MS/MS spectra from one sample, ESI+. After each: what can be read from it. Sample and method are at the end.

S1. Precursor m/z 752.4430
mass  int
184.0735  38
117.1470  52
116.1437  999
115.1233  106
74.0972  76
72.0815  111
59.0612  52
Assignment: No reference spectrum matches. No confident formula. Fragments with one fitting formula: 116.1437 C7H18N+, 115.1233 C6H15N2+, 74.0972 C4H12N+, 72.0815 C4H10N+, 59.0612 C2H7N2+. tR 158 s.

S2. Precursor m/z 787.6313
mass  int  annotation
749.6056  21
369.3513  73
367.3380  23
351.2520  30
279.2331  20
185.0771  23
184.0734  482  C5H15NO4P+
125.0001  41  C2H6O4P+
95.0860  34
88.1128  26
86.0970  84  C5H12N+
81.0707  28
74.0972  113  C4H12N+
60.0816  24
59.0612  999  C2H7N2+
Assignment: Likely the lipid PC O-36:3 (C44H84NO7P, [M+NH4]+). Estimated probability 0.76. tR 671 s.

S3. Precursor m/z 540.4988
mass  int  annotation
540.4983  579  C33H66NO4+ precursor
85.0290  999  C4H5O2+
71.0861  23
60.0816  71  C3H10N+
59.0612  185
Assignment: The ion is C33H66NO4+. Likely class: Fatty Acyls. A better scan would help confirm this. Estimated probability 0.94. tR 389 s.

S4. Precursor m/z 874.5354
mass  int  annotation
661.8062  36
655.4882  169  C41H68O4P+
569.4989  34
229.0518  33
185.0762  41
184.0735  999
146.9815  61  C2H5NaO4P+
134.0048  31
128.1548  30
125.0001  184
91.9358  53
86.0970  383  C5H12N+
75.0445  27
70.0661  31
Assignment: Ion formula probably C43H82NNaO13P+. This ion alone may not settle the call. Estimated probability 0.56. tR 162 s.

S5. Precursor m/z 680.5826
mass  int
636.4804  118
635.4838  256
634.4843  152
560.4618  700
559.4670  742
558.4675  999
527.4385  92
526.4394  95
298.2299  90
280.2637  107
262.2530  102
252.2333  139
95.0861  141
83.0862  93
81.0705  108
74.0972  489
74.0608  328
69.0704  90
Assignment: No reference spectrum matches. No confident formula. Fragments with one fitting formula: 95.0861 C7H11+, 83.0862 C6H11+, 81.0705 C6H9+, 74.0972 C4H12N+, 74.0608 C3H8NO+, 69.0704 C5H9+. tR 434 s.

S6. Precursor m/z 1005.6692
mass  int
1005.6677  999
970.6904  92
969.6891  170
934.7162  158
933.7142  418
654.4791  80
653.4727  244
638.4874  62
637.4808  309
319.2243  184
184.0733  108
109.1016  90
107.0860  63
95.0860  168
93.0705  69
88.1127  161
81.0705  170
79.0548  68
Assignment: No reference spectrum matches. No confident formula. Fragments with one fitting formula: 109.1016 C8H13+, 107.0860 C8H11+, 95.0860 C7H11+, 93.0705 C7H9+, 88.1127 C5H14N+, 81.0705 C6H9+, 79.0548 C6H7+. tR 639 s.

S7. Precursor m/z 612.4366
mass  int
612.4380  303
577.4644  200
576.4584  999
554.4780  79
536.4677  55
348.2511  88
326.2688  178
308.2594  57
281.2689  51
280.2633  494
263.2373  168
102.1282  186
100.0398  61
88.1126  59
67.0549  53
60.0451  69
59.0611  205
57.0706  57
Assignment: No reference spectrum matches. No confident formula. Fragments with one fitting formula: 102.1282 C6H16N+, 100.0398 C4H6NO2+, 88.1126 C5H14N+, 67.0549 C5H7+, 60.0451 C2H6NO+, 59.0611 C2H7N2+, 57.0706 C4H9+. tR 467 s.

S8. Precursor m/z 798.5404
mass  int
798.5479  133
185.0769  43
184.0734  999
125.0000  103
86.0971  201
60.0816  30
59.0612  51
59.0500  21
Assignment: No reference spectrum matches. No confident formula. Fragments with one fitting formula: 86.0971 C5H12N+, 59.0612 C2H7N2+. tR 361 s.

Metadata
Organism or sample type: Homo sapiens
Sample metadata: material: plasma; extract: chloroform/methanol (2:1)
Project: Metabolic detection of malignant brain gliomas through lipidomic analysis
